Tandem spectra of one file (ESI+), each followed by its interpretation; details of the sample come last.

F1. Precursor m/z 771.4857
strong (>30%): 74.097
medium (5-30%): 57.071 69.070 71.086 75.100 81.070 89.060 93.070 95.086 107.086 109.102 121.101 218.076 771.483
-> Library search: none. No confident formula. Low-mass fragments fit 107.086 C8H11+, 95.086 C7H11+, 89.060 C4H9O2+, 71.086 C5H11+, 69.070 C5H9+. Eluted at 10.6 min.

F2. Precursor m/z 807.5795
strong (>30%): 74.097 807.582 [precursor]
medium (5-30%): 57.071 [C4H9+] 81.071 [C6H9+] 95.086 [C7H11+] 109.102 [C8H13+] 217.160
weak (<5%): 67.055 [C5H7+] 69.071 [C5H9+] 83.086 [C6H11+] 93.071 [C7H9+] 107.086 [C8H11+] 121.102 191.180 [C14H23+]
-> Ion C41H84NaO13+, likely [M+Na]+ of C41H84O13; structure open. Class: Organooxygen compounds. This ion alone may not settle the call. Eluted at 10.6 min.

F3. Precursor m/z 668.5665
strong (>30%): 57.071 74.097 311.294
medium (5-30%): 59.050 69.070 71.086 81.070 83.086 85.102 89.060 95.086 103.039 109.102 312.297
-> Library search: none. No confident formula. Low-mass fragments fit 109.102 C8H13+, 103.039 C4H7O3+, 95.086 C7H11+, 89.060 C4H9O2+, 85.102 C6H13+, 81.070 C6H9+, 74.097 C4H12N+. Eluted at 10.6 min.

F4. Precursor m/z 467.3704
strong (>30%): 89.060 133.086 216.951 467.369 [precursor]
medium (5-30%): 57.070 [C4H9+] 67.055 [C5H7+] 69.070 [C5H9+] 71.086 [C5H11+] 74.097 81.070 [C6H9+] 83.086 [C6H11+] 95.086 [C7H11+] 109.101 [C8H13+] 283.174
-> [M+Na]+ of C26H52O5; a weak lead is 2-[2-[2-(2-octadec-9-enoxyethoxy)ethoxy]ethoxy]ethanol, CCCCCCCCC=CCCCCCCCCOCCOCCOCCOCCO or something close to it. This ion alone may not settle the call. Eluted at 10.7 min.

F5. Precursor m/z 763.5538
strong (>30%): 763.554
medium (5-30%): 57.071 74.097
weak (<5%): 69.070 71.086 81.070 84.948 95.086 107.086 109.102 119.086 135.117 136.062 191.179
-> Ion formula probably C39H80NaO12+. This ion alone may not settle the call. Eluted at 10.6 min.

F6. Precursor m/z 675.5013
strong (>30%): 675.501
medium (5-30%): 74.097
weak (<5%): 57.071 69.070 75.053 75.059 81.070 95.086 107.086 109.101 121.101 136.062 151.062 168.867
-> Composition C35H72NaO10+; not identified further. This ion alone may not settle the call. Eluted at 10.7 min.

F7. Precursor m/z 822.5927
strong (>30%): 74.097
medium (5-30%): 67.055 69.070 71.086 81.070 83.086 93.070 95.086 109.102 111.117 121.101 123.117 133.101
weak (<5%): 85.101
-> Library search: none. No confident formula. Low-mass fragments fit 111.117 C8H15+, 109.102 C8H13+, 95.086 C7H11+, 93.070 C7H9+, 83.086 C6H11+, 71.086 C5H11+, 67.055 C5H7+. Eluted at 10.6 min.

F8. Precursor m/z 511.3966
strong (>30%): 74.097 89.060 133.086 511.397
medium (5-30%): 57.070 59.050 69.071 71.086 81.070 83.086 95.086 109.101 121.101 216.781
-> Ion formula probably C33H52NO3+. The selected precursor is its M+1 isotope peak. Eluted at 10.7 min.

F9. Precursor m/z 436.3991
strong (>30%): 57.071 [C4H9+] 59.050 [C3H7O+] 71.086 [C5H11+] 85.102 [C6H13+]
medium (5-30%): 74.097 89.060 99.117 [C7H15+] 113.133 [C8H17+] 117.091 [C6H13O2+] 133.086
weak (<5%): 58.074 69.070 [C5H9+] 72.089 239.148
-> [M+NH4]+ of C24H50O5; a weak lead is CCCCCCCCCCCCOCC(C)OCC(C)OCC(C)OCC(C)O or something close to it. Class: Organooxygen compounds. Eluted at 10.6 min.
Chance of each structure for C24H50O5 [M+NH4]+: CCCCCCCCCCCCOCC(C)OCC(C)OCC(C)OCC(C)O, p=56%; 2-[2-[2-(2-dodecoxypropoxy)propoxy]propoxy]propan-1-ol, CCCCCCCCCCCCOC(C)COC(C)COC(C)COC(C)CO, p=21%; none of these, p=23%

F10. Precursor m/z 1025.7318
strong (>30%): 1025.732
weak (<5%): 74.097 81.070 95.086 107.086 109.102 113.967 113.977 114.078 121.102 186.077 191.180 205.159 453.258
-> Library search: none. No confident formula. Low-mass fragments fit 109.102 C8H13+, 107.086 C8H11+, 95.086 C7H11+, 81.070 C6H9+. Eluted at 10.6 min.

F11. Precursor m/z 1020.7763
strong (>30%): 115.112 [C7H15O+] 117.091 [C6H13O2+] 173.154 [C10H21O2+]
medium (5-30%): 74.097 81.071 [C6H9+] 83.086 [C6H11+] 87.044 [C4H7O2+] 95.086 [C7H11+] 99.081 [C6H11O+] 101.096 [C6H13O+] 115.076 [C6H11O2+] 116.115 174.157 175.133 [C9H19O3+]
-> Ion formula probably C52H110NO17+. Eluted at 10.6 min.

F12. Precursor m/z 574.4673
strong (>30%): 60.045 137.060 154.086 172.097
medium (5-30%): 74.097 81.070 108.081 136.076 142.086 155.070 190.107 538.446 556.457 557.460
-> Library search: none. No confident formula. Neutral losses: H2O to 556.457. Low-mass fragments fit 172.097 C8H14NO3+, 155.070 C8H11O3+, 154.086 C8H12NO2+, 142.086 C7H12NO2+, 136.076 C8H10NO+, 108.081 C7H10N+, 74.097 C4H12N+. Often a marker: 136.076 (tyrosine immonium); isomers are possible. Eluted at 10.7 min.

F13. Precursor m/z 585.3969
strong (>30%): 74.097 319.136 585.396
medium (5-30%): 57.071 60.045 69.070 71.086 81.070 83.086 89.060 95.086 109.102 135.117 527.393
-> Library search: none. No confident formula. Low-mass fragments fit 109.102 C8H13+, 95.086 C7H11+, 89.060 C4H9O2+, 83.086 C6H11+, 81.070 C6H9+, 69.070 C5H9+. Eluted at 10.6 min.

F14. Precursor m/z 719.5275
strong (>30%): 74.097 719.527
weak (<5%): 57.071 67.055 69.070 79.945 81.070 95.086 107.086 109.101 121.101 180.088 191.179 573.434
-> Composition C37H76NaO11+; not identified further. This ion alone may not settle the call. Eluted at 10.7 min.

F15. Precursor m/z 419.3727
strong (>30%): 57.071 [C4H9+] 59.050 [C3H7O+] 71.086 [C5H11+] 85.102 [C6H13+]
medium (5-30%): 74.097 89.060 99.117 [C7H15+] 117.091 [C6H13O2+]
weak (<5%): 57.034 58.074 69.070 [C5H9+] 72.089 83.086 86.105
-> [M+H]+ of C24H50O5; a weak lead is CCCCCCCCCCCCOCC(C)OCC(C)OCC(C)OCC(C)O or something close to it. Class: Organooxygen compounds. Eluted at 10.6 min.
Chance of each structure for C24H50O5 [M+H]+: CCCCCCCCCCCCOCC(C)OCC(C)OCC(C)OCC(C)O, p=54%; 2-[2-[2-(2-dodecoxypropoxy)propoxy]propoxy]propan-1-ol, CCCCCCCCCCCCOC(C)COC(C)COC(C)COC(C)CO, p=20%; none of these, p=26%

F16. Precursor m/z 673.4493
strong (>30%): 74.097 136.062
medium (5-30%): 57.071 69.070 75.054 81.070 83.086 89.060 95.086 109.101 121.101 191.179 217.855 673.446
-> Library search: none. Tentative formulas, best first: C32H61N6O9+, score 0.13. Low-mass fragments fit 136.062 C5H6N5+, 109.101 C8H13+, 95.086 C7H11+, 89.060 C4H9O2+, 83.086 C6H11+, 81.070 C6H9+, 74.097 C4H12N+. Often a marker: 136.062 (protonated adenine); isomers are possible. Eluted at 10.6 min.

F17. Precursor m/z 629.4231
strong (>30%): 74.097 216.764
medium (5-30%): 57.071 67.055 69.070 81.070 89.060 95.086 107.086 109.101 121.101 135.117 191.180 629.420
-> Ion formula probably C32H62NaO10+. This spectrum alone may not be enough to confirm it. Much of the strong signal is not assigned to this ion. Eluted at 10.6 min.

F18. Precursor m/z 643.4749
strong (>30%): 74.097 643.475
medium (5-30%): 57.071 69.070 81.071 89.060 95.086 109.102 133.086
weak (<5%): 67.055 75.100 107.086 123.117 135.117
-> Composition C34H68NaO9+; not identified further. This ion alone may not settle the call. Eluted at 10.6 min.

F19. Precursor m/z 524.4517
strong (>30%): 57.071 [C4H9+] 59.050 [C3H7O+] 71.086 [C5H11+] 85.102 [C6H13+] 89.060
medium (5-30%): 69.070 [C5H9+] 74.097 99.117 [C7H15+] 113.133 [C8H17+] 117.091 [C6H13O2+] 133.086 183.210 [C13H27+] 216.964
weak (<5%): 72.089
-> Ion C28H62NO7+, likely [M+NH4]+ of C28H58O7; structure open. Class: Organooxygen compounds. A better scan would help confirm this. Eluted at 10.6 min.
Chance of each structure for C28H58O7 [M+NH4]+: CCCCCCCCCCCCOCC(C)OCC(C)OCC(C)OCC(C)OCCOCCO, p=11%; CCCCCCCCCCOCC(C)OCC(C)OCC(C)OCC(C)OCC(C)OCC(C)O (in silico), p=8%; none of these, p=81%

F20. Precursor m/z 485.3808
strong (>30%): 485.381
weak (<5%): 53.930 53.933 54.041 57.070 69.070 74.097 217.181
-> Composition C26H54NaO6+; not identified further. This ion alone may not settle the call. Eluted at 10.6 min.

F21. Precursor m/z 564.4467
strong (>30%): 57.071 [C4H9+] 69.071 [C5H9+] 74.097 81.070 [C6H9+] 95.086 [C7H11+] 103.039 [C4H7O3+]
medium (5-30%): 67.055 [C5H7+] 71.086 [C5H11+] 83.086 [C6H11+] 89.060 97.101 [C7H13+] 109.101 [C8H13+] 252.232 [C16H30NO+] 445.308
-> Ion formula probably C30H62NO8+. A better scan would help confirm this. Eluted at 10.6 min.

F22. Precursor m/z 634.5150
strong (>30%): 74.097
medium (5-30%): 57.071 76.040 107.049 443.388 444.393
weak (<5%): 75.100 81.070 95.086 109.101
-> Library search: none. No confident formula. Low-mass fragments fit 107.049 C7H7O+, 76.040 C2H6NO2+. Eluted at 10.6 min.

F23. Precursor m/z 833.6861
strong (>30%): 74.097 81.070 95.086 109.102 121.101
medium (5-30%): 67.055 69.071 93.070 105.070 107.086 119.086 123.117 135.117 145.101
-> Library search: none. No confident formula. Low-mass fragments fit 119.086 C9H11+, 109.102 C8H13+, 107.086 C8H11+, 105.070 C8H9+, 95.086 C7H11+, 93.070 C7H9+, 81.070 C6H9+. Eluted at 10.6 min.

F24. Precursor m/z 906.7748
strong (>30%): 74.097 81.070 [C6H9+] 95.086 [C7H11+]
medium (5-30%): 67.055 [C5H7+] 69.070 [C5H9+] 71.086 [C5H11+] 93.070 [C7H9+] 105.070 [C8H9+] 107.086 [C8H11+] 109.101 [C8H13+] 121.101 123.117 133.101 135.117
-> Ion formula probably C55H104NO8+. This spectrum alone may not be enough to confirm it. Eluted at 10.6 min.

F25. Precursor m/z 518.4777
strong (>30%): 59.050 [C3H7O+] 74.097 [C4H12N+]
medium (5-30%): 57.071 [C4H9+] 71.086 [C5H11+]
weak (<5%): 69.070 [C5H9+] 75.100 81.070 [C6H9+] 85.102 86.097 95.086 117.091 518.477 [precursor]
-> Ion formula probably C30H64NO5+. Eluted at 10.7 min.

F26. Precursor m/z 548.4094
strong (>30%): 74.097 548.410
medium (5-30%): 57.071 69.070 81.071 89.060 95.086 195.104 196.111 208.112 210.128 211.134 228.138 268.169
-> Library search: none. Tentative formulas, best first: C36H54NO3+, score 0.70. Assuming C36H54NO3+: peaks explained: 268.169 C18H22NO+, 228.138 C15H18NO+, 210.128 C15H16N+, 208.112 C15H14N+, 95.086 C7H11+, 81.071 C6H9+, 74.097 C4H12N+, 69.070 C5H9+, 57.071 C4H9+. Eluted at 10.7 min.

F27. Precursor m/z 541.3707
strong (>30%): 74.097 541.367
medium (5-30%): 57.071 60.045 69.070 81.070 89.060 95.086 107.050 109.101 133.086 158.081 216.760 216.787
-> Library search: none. No confident formula. Low-mass fragments fit 158.081 C7H12NO3+, 109.101 C8H13+, 107.050 C7H7O+, 95.086 C7H11+, 89.060 C4H9O2+, 81.070 C6H9+. Often a marker: 89.060 (polyethylene glycol unit); isomers are possible. Eluted at 10.6 min.

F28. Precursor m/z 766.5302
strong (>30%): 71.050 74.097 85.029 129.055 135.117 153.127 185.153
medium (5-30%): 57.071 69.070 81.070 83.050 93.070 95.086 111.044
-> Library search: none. No confident formula. Low-mass fragments fit 153.127 C10H17O+, 129.055 C6H9O3+, 111.044 C6H7O2+, 95.086 C7H11+, 93.070 C7H9+, 85.029 C4H5O2+, 83.050 C5H7O+. Eluted at 10.6 min.

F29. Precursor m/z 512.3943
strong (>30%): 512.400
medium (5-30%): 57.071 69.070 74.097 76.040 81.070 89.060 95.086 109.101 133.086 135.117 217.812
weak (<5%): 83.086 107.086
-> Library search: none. No confident formula. Low-mass fragments fit 109.101 C8H13+, 107.086 C8H11+, 95.086 C7H11+, 89.060 C4H9O2+, 83.086 C6H11+, 81.070 C6H9+. Often a marker: 89.060 (polyethylene glycol unit); isomers are possible. Eluted at 10.6 min.

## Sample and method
Source given for the study: environmental samples
Mass spectrometer: Q Exactive HF
Preparation in this study: Soil extracts analysed by LC-MS/MS on a Q Exactive HF in positive mode.
This injection: method: positive mode LC-MS/MS, Q Exactive HF; setting: forest; material: forest soil
Project: Tuebingen Forest Soil Meta-Metabolome
